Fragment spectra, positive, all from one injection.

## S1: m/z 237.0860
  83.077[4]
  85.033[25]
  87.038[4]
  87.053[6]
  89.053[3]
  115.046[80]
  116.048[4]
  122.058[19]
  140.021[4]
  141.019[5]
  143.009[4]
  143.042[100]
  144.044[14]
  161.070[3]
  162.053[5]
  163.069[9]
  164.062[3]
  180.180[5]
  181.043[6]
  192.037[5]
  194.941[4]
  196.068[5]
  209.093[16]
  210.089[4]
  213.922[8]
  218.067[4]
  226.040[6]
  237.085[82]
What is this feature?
Best ion formula, uncertain: C9H14N2NaO4+. Another ion of the same compound would help confirm this. Observed at 0.4 min.
Fragment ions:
- 87.053 C3H7N2O+
- 115.046 C2H8N2NaO2+
- 141.019 C6H5O4+ loss of C3H9N2Na
- 143.042 C3H8N2NaO3+ loss of C6H6O
- 162.053 C7H9NNaO2+ loss of C2H5NO2
- 163.069 C5H11N2O4+ loss of C4H3Na
- 237.085 precursor

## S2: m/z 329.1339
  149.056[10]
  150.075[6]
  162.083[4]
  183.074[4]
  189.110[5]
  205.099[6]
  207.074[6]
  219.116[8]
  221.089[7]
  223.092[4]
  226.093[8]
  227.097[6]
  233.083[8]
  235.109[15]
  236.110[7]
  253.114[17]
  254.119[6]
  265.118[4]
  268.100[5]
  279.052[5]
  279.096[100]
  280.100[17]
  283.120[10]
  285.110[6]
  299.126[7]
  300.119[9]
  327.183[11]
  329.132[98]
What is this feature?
Ion C14H21N2O7+, likely [M+H]+ of C14H20N2O7; structure open. Likely class: Carboxylic acids and derivatives. This scan alone may not settle the call. Observed at 2.3 min.
Fragment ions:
- 149.056 C4H9N2O4+
- 150.075 C5H12NO4+
- 183.074 C8H11N2O3+
- 189.110 C9H17O4+
- 207.074 C10H11N2O3+
- 223.092 C7H15N2O6+
- 226.093 C7H16NO7+
- 235.109 C12H15N2O3+ loss of C2H6O4
- 265.118 C13H17N2O4+ loss of CH2O2 + H2O
- 279.096 C13H15N2O5+ loss of CH6O2
- 285.110 C12H17N2O6+ loss of C2H4O
- 299.126 C13H19N2O6+ loss of CH2O
- 329.132 precursor
Ranked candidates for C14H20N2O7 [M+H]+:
- COC1=C(NC(C(=O)O)C(C)O)C=C(CO)CC1=NCC(=O)O (in silico) (0.10)
- other (0.90)

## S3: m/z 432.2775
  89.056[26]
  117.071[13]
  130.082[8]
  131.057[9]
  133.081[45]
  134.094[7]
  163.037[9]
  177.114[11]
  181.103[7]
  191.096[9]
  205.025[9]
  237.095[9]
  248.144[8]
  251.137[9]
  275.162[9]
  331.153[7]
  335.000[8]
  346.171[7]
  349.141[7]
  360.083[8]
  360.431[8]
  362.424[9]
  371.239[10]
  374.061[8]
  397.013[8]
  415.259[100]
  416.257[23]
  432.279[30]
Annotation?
Best ion formula, uncertain: C18H42NO10+. Another ion of the same compound would help confirm this. Much of the strong signal is not assigned to this ion. Observed at 2.5 min.

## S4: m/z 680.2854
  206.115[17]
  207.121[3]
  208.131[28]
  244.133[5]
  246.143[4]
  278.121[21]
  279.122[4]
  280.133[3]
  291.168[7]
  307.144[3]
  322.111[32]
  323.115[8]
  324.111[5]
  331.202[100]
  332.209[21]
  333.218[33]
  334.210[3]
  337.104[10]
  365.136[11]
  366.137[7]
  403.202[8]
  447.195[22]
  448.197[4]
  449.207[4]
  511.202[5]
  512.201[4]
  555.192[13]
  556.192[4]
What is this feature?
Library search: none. Candidate ion formulas, none certain: C40H42NO9+ (score 0.12, explains 100%). Observed at 3.2 min.

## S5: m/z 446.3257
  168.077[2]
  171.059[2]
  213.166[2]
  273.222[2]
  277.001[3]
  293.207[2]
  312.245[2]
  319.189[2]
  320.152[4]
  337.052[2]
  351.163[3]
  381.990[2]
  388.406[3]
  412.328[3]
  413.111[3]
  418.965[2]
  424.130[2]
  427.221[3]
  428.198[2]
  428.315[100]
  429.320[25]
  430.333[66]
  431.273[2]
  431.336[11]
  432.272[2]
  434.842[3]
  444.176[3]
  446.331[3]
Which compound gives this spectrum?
Ion formula C27H44NO4+; adduct and structure open. Observed at 3.2 min.

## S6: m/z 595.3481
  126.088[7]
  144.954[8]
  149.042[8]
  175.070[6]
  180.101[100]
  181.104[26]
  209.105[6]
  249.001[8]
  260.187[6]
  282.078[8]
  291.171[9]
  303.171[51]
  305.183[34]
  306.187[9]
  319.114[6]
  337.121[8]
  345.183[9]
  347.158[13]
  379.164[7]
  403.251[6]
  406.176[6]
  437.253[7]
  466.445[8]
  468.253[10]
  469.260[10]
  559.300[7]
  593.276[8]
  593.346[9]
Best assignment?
Best ion formula, uncertain: C33H47N4O6+. Likely class: Tetrapyrroles and derivatives. Observed at 3.7 min.
Fragment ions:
- 175.070 C6H11N2O4+
- 180.101 C10H14NO2+
- 209.105 C14H13N2+
- 347.158 C18H23N2O5+
- 379.164 C22H23N2O4+
- 406.176 C23H24N3O4+
- 468.253 C31H34NO3+

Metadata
Organism or sample type: Homo sapiens
Acquired on: maXis
Material: feces
Clinical group: healthy
Project: DrugMetabolism
Tags: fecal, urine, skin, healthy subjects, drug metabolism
